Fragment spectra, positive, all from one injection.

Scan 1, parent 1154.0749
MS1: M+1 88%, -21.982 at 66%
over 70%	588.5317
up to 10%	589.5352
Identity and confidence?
Tentative composition C72H142N2NaO6+. This ion alone may not settle the call. Much of the strong signal is not assigned to this ion. RT = 1231 s Energy setting: 27.5.

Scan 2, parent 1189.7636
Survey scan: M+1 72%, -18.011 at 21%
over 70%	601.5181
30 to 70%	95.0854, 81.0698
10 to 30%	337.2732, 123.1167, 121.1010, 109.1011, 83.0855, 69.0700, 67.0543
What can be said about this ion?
Tentative composition C63H115O16P2+. Class: Glycerophospholipids. Confidence 0.89. RT = 1224 s Energy setting: 27.5.
Annotated peaks: 67.0543: C5H7+ | 69.0700: C5H9+ | 81.0698: C6H9+ | 83.0855: C6H11+ | 95.0854: C7H11+ | 109.1011: C8H13+ | 121.1010: C9H13+ | 123.1167: C9H15+ | 337.2732: C21H37O3+

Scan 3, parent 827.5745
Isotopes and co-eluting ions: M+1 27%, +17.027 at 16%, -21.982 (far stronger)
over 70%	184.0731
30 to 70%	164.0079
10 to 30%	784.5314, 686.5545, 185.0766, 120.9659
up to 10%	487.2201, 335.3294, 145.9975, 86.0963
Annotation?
Tentative composition C47H82NNaO7P+. The selected precursor is its M+1 isotope peak. Confidence 0.72. RT = 1224 s Energy setting: 27.5.

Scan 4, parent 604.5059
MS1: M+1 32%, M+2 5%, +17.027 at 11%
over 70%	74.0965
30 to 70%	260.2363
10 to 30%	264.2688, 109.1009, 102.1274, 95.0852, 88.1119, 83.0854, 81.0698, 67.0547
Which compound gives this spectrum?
A weak lead: Cer 36:1;O2, C36H71NO3, [M+K]+. This ion alone may not settle the call. Confidence 0.56. RT = 1231 s Energy setting: 27.5.
Annotated peaks: 67.0547: C5H7+ | 74.0965: C4H12N+ | 81.0698: C6H9+ | 83.0854: C6H11+ | 88.1119: C5H14N+ | 95.0852: C7H11+ | 102.1274: C6H16N+ | 109.1009: C8H13+ | 260.2363: C18H30N+ | 264.2688: C18H34N+

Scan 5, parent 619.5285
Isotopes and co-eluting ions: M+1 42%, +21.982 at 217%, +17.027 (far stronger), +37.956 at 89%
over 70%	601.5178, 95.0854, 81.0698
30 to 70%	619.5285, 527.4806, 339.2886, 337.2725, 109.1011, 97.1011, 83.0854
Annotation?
Likely formula C39H70O5 ([M+H]+, ion C39H71O5+). Confidence 0.81. RT = 1231 s Energy setting: 27.5.
Annotated peaks: 81.0698: C6H9+ | 83.0854: C6H11+ | 95.0854: C7H11+ | 97.1011: C7H13+ | 109.1011: C8H13+ | 337.2725: C21H37O3+ | 339.2886: C21H39O3+ | 527.4806: C36H63O2+ loss of C3H8O3 | 601.5178: C39H69O4+ loss of H2O | 619.5285: C39H71O5+ (precursor)

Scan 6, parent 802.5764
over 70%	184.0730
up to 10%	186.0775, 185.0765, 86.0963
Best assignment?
Likely formula C47H80NO7P ([M+H]+, ion C47H81NO7P+). A better scan would help confirm this. Confidence 0.71. The spectrum may be mixed. RT = 1225 s Energy setting: 27.5.

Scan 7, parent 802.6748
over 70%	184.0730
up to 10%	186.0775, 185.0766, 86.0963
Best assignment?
Tentative composition C45H93N3O6P+. This ion alone may not settle the call. Confidence 0.54. The spectrum may be mixed. RT = 1225 s Energy setting: 27.5.

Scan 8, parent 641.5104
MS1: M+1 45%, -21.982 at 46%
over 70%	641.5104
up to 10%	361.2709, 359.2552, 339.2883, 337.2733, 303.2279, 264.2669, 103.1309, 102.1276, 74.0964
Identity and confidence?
Likely formula C39H70O5 ([M+Na]+, ion C39H70NaO5+). Class: Glycerolipids. Confidence 0.83. RT = 1231 s Energy setting: 27.5.
Annotated peaks: 303.2279: C18H32NaO2+ | 337.2733: C21H37O3+ | 339.2883: C21H39O3+ | 359.2552: C21H36NaO3+ | 361.2709: C21H38NaO3+ | 641.5104: C39H70NaO5+ (precursor)

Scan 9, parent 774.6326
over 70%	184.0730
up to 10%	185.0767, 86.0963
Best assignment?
No formula scored well. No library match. The spectrum may be mixed. RT = 1229 s Energy setting: 27.5.

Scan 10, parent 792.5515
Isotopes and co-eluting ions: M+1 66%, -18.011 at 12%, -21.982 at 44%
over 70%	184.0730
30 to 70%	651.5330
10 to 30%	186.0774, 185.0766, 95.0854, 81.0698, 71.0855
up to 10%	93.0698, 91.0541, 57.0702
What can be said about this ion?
Tentative composition C45H79NO8P+. Class: Glycerophospholipids. Confidence 0.85. RT = 1224 s Energy setting: 27.5.
Annotated peaks: 57.0702: C4H9+ | 71.0855: C5H11+ | 81.0698: C6H9+ | 91.0541: C7H7+ | 93.0698: C7H9+ | 95.0854: C7H11+ | 651.5330: C43H71O4+

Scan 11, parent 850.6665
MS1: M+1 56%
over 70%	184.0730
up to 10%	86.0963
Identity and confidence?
Probably PC O-42:5, C50H92NO7P, as [M+H]+. Confidence 0.89. RT = 1229 s Energy setting: 27.5.

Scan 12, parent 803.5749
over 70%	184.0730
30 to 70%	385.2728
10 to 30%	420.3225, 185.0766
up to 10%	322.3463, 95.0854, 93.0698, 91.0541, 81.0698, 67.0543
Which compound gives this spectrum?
Tentative composition C47H81NO7P+. The spectrum may be mixed. RT = 1230 s Energy setting: 27.5.

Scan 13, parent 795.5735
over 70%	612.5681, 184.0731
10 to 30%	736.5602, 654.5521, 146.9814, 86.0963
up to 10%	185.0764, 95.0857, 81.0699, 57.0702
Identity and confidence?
Ion formula C45H81NO8P+; adduct and structure open. Class: Glycerophospholipids. The selected precursor is its M+1 isotope peak. Confidence 0.92. The spectrum may be mixed. RT = 1224 s Energy setting: 27.5.

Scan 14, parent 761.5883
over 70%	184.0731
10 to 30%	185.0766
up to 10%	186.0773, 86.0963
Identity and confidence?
Probably PC 34:1, C42H82NO8P, as [M+H]+. The selected precursor is its M+1 isotope peak. Confidence 0.87. The spectrum may be mixed. RT = 1227 s Energy setting: 27.5.

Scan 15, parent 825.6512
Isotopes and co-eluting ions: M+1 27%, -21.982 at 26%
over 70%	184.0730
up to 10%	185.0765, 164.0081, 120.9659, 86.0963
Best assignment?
[M+H]+ of PC O-40:4, C48H90NO7P. The selected precursor is its M+1 isotope peak. Confidence 0.93. RT = 1227 s Energy setting: 27.5.

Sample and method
Mass spectrometer: Thermo Q Exactive Orbitrap
This injection: method: positive mode; run type: pooled QC; treatment: Control Diet; genotype: WT; sample source: Heart; chromatography: Reversed phase; Imtakt Cadenza CD-C18 (150 x 2.1mm, 3um)
Project: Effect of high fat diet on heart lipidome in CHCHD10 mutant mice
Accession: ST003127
